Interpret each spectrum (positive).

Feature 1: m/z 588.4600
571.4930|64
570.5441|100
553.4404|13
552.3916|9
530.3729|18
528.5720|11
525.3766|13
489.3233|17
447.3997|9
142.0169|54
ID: Tentative composition C36H62NO5+. A better scan would help confirm this. Much of the strong signal is not assigned to this ion. tR 4495 s.

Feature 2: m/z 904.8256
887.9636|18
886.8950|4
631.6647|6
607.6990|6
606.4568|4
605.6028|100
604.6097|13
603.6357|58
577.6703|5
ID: The ion is C57H110NO6+. A better scan would help confirm this. tR 4489 s.

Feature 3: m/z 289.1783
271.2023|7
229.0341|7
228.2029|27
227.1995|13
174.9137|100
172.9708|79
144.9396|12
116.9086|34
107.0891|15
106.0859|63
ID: Tentative composition C18H25O3+. A better scan would help confirm this. Much of the strong signal is not assigned to this ion. tR 4496 s.

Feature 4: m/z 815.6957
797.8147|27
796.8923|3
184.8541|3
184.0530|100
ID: Tentative composition C47H96N2O6P+. A better scan would help confirm this. tR 4553 s.

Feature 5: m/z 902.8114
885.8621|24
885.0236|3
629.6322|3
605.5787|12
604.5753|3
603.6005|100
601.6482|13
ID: The ion is C57H108NO6+. A better scan would help confirm this. tR 4498 s.

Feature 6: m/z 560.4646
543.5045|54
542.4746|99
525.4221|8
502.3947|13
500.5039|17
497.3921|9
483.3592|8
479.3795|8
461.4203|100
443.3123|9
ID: The ion is C35H62NO4+. A better scan would help confirm this. tR 4555 s.

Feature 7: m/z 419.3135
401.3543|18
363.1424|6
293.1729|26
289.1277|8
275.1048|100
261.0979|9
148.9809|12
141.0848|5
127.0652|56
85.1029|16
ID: The ion is C26H43O4+. A better scan would help confirm this. Much of the strong signal is not assigned to this ion. tR 4483 s.

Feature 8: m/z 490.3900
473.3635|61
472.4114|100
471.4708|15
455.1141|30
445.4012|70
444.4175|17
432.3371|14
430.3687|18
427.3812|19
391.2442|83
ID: Precursor loses NH3 to 473.3635, C2H4O2 to 430.3687. tR 4450 s.

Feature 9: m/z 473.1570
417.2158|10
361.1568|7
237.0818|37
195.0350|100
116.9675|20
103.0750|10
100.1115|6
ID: Fragments with one fitting formula: 103.0750 C5H11O2+, 100.1115 C6H14N+. tR 4568 s.

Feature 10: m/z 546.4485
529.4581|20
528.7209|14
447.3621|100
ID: Ranked ion formulas (unconfirmed): C34H60NO4+ (score 0.10, explains 30%). tR 4522 s.

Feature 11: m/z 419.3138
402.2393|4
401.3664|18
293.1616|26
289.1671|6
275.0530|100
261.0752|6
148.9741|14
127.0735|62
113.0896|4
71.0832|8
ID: The ion is C26H43O4+. A better scan would help confirm this. Much of the strong signal is not assigned to this ion. tR 4543 s.

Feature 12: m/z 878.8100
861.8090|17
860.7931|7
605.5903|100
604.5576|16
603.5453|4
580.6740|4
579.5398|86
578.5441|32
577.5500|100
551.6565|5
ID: Tentative composition C55H108NO6+. A better scan would help confirm this. tR 4461 s.

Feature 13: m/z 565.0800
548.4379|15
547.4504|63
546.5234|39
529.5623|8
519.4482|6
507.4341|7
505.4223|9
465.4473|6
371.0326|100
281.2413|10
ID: Tentative composition C16H27N2O16P2+. A better scan would help confirm this. tR 4510 s.

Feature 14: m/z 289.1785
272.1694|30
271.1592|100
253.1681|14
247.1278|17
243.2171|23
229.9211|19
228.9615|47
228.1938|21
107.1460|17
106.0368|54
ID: Tentative composition C18H25O3+. A better scan would help confirm this. Much of the strong signal is not assigned to this ion. tR 4564 s.

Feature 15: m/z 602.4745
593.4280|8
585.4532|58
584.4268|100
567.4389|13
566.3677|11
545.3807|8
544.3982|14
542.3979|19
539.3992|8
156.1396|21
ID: Tentative composition C37H64NO5+. tR 4533 s.

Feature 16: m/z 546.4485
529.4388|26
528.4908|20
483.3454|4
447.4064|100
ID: Tentative composition C34H60NO4+. A better scan would help confirm this. tR 4454 s.
Peaks:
- 447.4064: C29H53NO2+•

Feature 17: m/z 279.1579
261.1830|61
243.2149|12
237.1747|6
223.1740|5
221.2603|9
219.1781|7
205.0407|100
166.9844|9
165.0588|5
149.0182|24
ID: Tentative composition C16H23O4+. Much of the strong signal is not assigned to this ion. tR 4562 s.

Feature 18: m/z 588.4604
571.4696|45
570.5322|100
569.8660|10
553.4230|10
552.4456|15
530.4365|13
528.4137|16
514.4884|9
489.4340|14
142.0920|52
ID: Tentative composition C36H62NO5+. A better scan would help confirm this. tR 4557 s.

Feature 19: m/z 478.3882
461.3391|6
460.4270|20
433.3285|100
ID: Ranked ion formulas (unconfirmed): C29H52NO4+ (score 0.25, explains 35%). tR 4561 s.

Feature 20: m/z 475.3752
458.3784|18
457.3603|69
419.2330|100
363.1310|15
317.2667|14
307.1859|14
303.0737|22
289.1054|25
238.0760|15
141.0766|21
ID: Fragments with one fitting formula: 141.0766 C5H9N4O+. tR 4448 s.

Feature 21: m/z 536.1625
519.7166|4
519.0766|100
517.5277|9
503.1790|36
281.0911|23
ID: Reads as siloxane background ion. A better scan would help confirm this. tR 4503 s.

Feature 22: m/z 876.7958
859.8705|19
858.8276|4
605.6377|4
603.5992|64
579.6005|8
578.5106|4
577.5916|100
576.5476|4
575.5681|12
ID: Ion C55H106NO6+, likely [M+NH4]+ of C55H102O6; structure open. Likely class: Glycerolipids. A better scan would help confirm this. tR 4520 s.
Peaks:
- 578.5106: C36H68NO4+
- 577.5916: C39H77O2+

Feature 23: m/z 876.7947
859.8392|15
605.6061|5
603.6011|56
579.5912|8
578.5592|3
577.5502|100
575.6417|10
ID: Tentative composition C55H106NO6+. tR 4446 s.

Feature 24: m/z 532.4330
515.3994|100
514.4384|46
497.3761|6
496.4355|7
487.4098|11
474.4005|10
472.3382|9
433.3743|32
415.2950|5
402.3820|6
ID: Tentative composition C33H58NO4+. tR 4478 s.

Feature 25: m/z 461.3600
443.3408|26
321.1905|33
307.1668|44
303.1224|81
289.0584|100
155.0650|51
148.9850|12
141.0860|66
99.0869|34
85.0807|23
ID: The ion is C29H49O4+. A better scan would help confirm this. Much of the strong signal is not assigned to this ion. tR 4537 s.

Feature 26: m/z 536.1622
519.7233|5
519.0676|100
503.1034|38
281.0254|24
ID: Reads as siloxane background ion. A better scan would help confirm this. tR 4443 s.

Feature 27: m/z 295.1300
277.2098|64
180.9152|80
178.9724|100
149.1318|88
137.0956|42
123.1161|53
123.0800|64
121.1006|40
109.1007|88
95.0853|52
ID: Fragments with one fitting formula: 149.1318 C11H17+, 137.0956 C9H13O+, 123.1161 C9H15+, 123.0800 C8H11O+, 121.1006 C9H13+, 109.1007 C8H13+, 95.0853 C7H11+. tR 4446 s.

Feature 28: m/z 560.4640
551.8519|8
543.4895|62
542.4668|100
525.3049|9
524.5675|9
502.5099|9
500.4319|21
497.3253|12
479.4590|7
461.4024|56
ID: The ion is C35H62NO4+. A better scan would help confirm this. Much of the strong signal is not assigned to this ion. tR 4494 s.

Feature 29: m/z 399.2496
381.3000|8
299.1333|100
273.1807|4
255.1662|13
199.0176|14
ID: The ion is C18H40O7P+. A better scan would help confirm this. Much of the strong signal is not assigned to this ion. tR 4480 s.

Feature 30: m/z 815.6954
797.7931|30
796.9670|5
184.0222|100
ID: Tentative composition C47H96N2O6P+. A better scan would help confirm this. Much of the strong signal is not assigned to this ion. tR 4491 s.

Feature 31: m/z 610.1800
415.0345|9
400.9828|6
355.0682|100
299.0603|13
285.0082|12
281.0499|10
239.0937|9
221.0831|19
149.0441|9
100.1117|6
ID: Reads as siloxane background ion. tR 4510 s.

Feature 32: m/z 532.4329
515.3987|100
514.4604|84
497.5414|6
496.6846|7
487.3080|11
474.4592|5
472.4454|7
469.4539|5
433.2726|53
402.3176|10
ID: Tentative composition C33H58NO4+. A better scan would help confirm this. tR 4540 s.

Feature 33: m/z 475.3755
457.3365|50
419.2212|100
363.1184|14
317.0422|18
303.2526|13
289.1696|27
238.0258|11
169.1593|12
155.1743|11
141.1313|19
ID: Tentative composition C30H51O4+. A better scan would help confirm this. Much of the strong signal is not assigned to this ion. tR 4535 s.

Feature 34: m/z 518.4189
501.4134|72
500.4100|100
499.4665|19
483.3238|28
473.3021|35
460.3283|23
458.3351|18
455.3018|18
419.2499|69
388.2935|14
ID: Tentative composition C32H56NO4+. tR 4548 s.

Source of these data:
Sample origin: Mus musculus
MS platform: LTQ Orbitrap Velos
Material: lung
Time: 4 days
Method: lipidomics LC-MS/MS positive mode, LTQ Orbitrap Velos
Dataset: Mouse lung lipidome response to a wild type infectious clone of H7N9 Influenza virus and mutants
Tags: omics, lipidomics, H7N9
